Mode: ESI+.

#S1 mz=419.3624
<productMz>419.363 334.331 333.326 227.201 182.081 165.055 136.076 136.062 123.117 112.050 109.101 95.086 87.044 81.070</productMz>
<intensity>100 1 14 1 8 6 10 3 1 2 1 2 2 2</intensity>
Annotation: Best ion formula, uncertain: C26H47N2O2+. A better scan would help confirm this. Confidence 0.81. RT = 433 s.
Chance of each structure for C26H46N2O2 [M+H]+: C=C(C)C(=O)OC(C)c1cnc(CCCCCCCCCCCCCCCCC)[nH]1 (0.10); other (0.90)

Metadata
Species: Homo sapiens
Mass spectrometer: Q Exactive
Study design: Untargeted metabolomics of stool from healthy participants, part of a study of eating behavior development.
Sample: extract: ethanol-water (9:1); method: C18 RP-UHPLC, Q Exactive, positive mode; clinical group: healthy; material: stool
Project: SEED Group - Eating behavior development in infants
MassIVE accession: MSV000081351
